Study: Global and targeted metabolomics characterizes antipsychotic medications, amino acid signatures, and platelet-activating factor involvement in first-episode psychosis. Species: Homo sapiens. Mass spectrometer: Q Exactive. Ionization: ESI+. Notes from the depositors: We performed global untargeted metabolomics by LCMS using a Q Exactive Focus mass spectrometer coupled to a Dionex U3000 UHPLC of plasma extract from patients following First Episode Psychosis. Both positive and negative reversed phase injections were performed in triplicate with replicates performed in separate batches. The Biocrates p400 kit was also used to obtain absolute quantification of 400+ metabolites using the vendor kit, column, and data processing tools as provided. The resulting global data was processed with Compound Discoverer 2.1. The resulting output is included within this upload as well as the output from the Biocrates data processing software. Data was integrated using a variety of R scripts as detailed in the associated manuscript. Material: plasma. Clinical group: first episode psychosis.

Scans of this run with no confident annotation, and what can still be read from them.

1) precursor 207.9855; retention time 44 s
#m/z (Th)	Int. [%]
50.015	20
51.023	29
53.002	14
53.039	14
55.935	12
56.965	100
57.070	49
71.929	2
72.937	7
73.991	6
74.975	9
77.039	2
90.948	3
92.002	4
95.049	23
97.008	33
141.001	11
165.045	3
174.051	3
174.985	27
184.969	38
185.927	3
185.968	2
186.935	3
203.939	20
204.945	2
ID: No confident formula. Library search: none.

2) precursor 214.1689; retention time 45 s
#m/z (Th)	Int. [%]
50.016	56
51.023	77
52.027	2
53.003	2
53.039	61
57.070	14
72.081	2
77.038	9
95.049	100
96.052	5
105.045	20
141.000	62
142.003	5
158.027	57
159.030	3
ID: No confident formula. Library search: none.

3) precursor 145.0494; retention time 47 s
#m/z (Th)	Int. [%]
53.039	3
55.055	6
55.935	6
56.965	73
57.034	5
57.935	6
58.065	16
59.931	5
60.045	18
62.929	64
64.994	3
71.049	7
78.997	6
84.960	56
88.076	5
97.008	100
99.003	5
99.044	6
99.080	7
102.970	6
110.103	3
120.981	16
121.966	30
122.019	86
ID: Best ion formula, uncertain: C6H9O4+. The call may need more than this one scan. Some main peaks are unassigned, so the spectrum may be mixed.

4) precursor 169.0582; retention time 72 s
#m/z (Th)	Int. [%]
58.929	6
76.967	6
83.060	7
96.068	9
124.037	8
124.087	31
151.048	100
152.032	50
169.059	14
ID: Tentatively Glutamine, NC(=O)CCC(N)C(=O)O (C5H10N2O3, [M+Na]+). Class: Carboxylic acids and derivatives. Confidence 0.66.
Possible structures for C5H10N2O3 [M+Na]+ (probability): Glutamine, NC(=O)CCC(N)C(=O)O (0.66); not listed (0.34)
Peak formulas, by exact mass: 83.060 C4H7N2+ loss of CH3NaO3; 124.037 C4H7NNaO2+ loss of CH3NO; 151.048 C5H8N2NaO2+ loss of H2O; 152.032 C5H7NNaO3+ loss of NH3; 169.059 C5H10N2NaO3+ precursor

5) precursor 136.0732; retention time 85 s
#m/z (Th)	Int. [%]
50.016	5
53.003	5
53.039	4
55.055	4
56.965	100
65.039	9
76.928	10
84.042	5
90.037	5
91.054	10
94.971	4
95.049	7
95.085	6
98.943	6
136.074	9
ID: Likely inorganic or metal-containing ion. This scan alone may not settle the call. Confidence 0.74.

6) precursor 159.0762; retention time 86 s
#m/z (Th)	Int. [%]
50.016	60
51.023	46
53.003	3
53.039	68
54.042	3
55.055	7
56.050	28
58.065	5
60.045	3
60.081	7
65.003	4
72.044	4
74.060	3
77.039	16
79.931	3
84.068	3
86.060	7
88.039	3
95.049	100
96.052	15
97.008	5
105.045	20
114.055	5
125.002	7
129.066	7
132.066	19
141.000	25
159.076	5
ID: Composition C6H11N2O3+; not identified further. Another ion of the same compound would help confirm this. Confidence 0.91.
Peak formulas, by exact mass: 50.016 C4H2+•; 51.023 C4H3+ loss of C2H8N2O3; 53.039 C4H5+ loss of C2H6N2O3; 55.055 C4H7+ loss of C2H4N2O3; 56.050 C3H6N+ loss of C3H5NO3; 58.065 C3H8N+ loss of C3H3NO3; 60.081 C3H10N+ loss of C3HNO3; 65.003 C4HO+ loss of C2H10N2O2; 72.044 C3H6NO+ loss of C3H5NO2; 86.060 C4H8NO+ loss of C2H3NO2; 105.045 C6H5N2+ loss of 3 H2O; 114.055 C5H8NO2+ loss of CH3NO; 129.066 C5H9N2O2+ loss of CH2O; 132.066 C5H10NO3+ loss of HCN; 159.076 C6H11N2O3+ precursor

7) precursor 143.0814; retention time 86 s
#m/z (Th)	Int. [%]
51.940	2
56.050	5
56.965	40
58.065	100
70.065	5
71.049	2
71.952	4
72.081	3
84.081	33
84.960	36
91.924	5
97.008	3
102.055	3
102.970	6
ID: Best ion formula, uncertain: C6H11N2O2+. Confidence 0.90.
Peak formulas, by exact mass: 56.050 C3H6N+ loss of C3H5NO2; 58.065 C3H8N+ loss of C3H3NO2; 70.065 C4H8N+ loss of C2H3NO2; 84.081 C5H10N+ loss of CHNO2

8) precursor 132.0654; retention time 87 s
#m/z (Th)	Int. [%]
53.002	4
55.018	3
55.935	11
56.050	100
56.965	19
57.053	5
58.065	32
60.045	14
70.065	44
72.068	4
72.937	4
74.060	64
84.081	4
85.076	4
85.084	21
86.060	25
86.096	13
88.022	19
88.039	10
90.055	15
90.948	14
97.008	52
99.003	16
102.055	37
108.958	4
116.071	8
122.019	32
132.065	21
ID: Ion C5H10NO3+, likely [M+H]+ of C5H9NO3; structure open. Class: Carboxylic acids and derivatives. This scan alone may not settle the call. Confidence 0.92.
Possible structures for C5H9NO3 [M+H]+ (probability): 4-hydroxyproline, O=C(O)C1CC(O)CN1 (0.29); N-acetylalanine, CC(=O)NC(C)C(=O)O (0.10); not listed (0.61)
Peak formulas, by exact mass: 56.050 C3H6N+ loss of C2H4O3; 58.065 C3H8N+ loss of C2H2O3; 60.045 C2H6NO+ loss of C3H4O2; 70.065 C4H8N+ loss of CH2O3; 74.060 C3H8NO+ loss of C2H2O2; 86.060 C4H8NO+ loss of CH2O2; 88.039 C3H6NO2+ loss of C2H4O; 90.055 C3H8NO2+ loss of C2H2O; 102.055 C4H8NO2+ loss of CH2O; 132.065 C5H10NO3+ precursor

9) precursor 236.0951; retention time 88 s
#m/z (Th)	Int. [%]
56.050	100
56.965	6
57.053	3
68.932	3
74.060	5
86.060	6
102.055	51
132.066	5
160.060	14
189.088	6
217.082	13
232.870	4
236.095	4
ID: Tentatively Ethylenediaminetriacetic acid, O=C(O)CNCCN(CC(=O)O)CC(=O)O (C8H14N2O6, [M+H]+). Class: Carboxylic acids and derivatives. What was isolated is the M+1 isotope of that ion. Confidence 0.65.

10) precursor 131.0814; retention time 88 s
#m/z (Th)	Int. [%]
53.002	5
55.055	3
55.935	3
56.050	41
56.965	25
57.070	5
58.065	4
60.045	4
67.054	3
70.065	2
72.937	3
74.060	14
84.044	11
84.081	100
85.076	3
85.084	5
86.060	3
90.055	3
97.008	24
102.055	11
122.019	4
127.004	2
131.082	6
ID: Composition C5H11N2O2+; not identified further.

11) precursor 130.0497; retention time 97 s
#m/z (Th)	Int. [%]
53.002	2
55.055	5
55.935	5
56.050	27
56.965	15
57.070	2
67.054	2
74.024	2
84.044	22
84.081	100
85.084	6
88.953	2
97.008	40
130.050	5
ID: Best ion formula, uncertain: C5H8NO3+. Some main peaks are unassigned, so the spectrum may be mixed.

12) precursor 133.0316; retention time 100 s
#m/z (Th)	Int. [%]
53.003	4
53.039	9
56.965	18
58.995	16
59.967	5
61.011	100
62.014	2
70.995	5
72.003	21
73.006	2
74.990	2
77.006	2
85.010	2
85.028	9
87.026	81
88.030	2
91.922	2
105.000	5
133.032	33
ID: Ion C5H9O2S+, likely [M+H]+ of C5H8O2S; structure open. This scan alone may not settle the call. Confidence 0.87.
Possible structures for C5H8O2S [M+H]+ (probability): 3-methylsulfanyloxolan-2-one, CSC1CCOC1=O (0.38); not listed (0.62)
Peak formulas, by exact mass: 53.039 C4H5+ loss of CH4O2S; 58.995 C2H3S+ loss of C3H6O2; 61.011 C2H5S+ loss of C3H4O2; 70.995 C3H3S+ loss of C2H6O2; 85.028 C4H5O2+ loss of CH4S; 87.026 C4H7S+ loss of CH2O2; 105.000 C3H5O2S+ loss of C2H4; 133.032 C5H9O2S+ precursor

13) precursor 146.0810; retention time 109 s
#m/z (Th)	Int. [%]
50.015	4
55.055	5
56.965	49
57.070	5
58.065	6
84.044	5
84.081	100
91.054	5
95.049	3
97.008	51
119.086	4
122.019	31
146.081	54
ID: Best ion formula, uncertain: C6H12NO3+. Another ion of the same compound would help confirm this.

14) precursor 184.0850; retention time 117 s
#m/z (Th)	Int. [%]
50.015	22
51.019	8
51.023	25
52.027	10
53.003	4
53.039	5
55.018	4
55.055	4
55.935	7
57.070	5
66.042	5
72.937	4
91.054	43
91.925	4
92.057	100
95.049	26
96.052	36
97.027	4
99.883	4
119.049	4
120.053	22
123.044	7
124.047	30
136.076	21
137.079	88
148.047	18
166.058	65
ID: Fragments with one fitting formula: 123.044 C7H7O2+, 91.054 C7H7+, 51.023 C4H3+. Possible markers: 91.054 (benzyl or tropylium). No confident formula. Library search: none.

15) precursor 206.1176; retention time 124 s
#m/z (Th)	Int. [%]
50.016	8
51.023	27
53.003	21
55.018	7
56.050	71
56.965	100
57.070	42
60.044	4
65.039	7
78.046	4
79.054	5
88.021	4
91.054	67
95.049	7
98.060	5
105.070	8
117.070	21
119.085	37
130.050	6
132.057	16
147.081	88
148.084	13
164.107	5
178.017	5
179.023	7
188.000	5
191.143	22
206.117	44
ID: Composition C12H16NO2+; not identified further. Confidence 0.98.
Peak formulas, by exact mass: 51.023 C4H3+ loss of C8H13NO2; 53.003 C3HO+ loss of C9H15NO; 55.018 C3H3O+ loss of C9H13NO; 56.050 C3H6N+ loss of C9H10O2; 57.070 C4H9+ loss of C8H7NO2; 60.044 C2H6NO+ loss of C10H10O; 65.039 C5H5+ loss of C7H11NO2; 79.054 C6H7+ loss of C6H9NO2; 91.054 C7H7+ loss of C5H9NO2; 95.049 C6H7O+ loss of C6H9NO; 98.060 C5H8NO+ loss of C7H8O; 105.070 C8H9+ loss of C4H7NO2; 117.070 C9H9+ loss of C3H7NO2; 119.085 C9H11+ loss of C3H5NO2; 132.057 C9H8O+•; 147.081 C10H11O+ loss of C2H5NO; 164.107 C10H14NO+ loss of C2H2O; 206.117 C12H16NO2+ precursor

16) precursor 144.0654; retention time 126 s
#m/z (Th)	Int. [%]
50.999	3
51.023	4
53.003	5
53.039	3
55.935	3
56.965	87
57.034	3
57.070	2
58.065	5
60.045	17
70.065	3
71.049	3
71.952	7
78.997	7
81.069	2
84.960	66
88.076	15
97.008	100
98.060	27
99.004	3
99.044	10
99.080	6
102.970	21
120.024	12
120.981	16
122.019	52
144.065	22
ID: Best ion formula, uncertain: C6H10NO3+. The call may need more than this one scan. Some main peaks are unassigned, so the spectrum may be mixed.

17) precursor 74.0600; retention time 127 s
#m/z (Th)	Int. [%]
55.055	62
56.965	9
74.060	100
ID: Best ion formula, uncertain: C3H8NO+.

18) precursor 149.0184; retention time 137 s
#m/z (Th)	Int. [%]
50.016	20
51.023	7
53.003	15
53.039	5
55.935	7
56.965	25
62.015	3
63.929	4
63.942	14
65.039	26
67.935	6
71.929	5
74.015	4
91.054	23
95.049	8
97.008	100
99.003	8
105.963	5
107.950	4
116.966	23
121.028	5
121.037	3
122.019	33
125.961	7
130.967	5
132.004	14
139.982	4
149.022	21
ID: Likely inorganic or metal-containing ion. This scan alone may not settle the call. Confidence 0.78.

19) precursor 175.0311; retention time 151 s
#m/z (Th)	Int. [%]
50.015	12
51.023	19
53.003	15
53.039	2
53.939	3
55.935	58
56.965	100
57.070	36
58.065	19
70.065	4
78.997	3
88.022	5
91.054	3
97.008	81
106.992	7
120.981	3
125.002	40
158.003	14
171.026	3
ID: No confident formula. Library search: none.
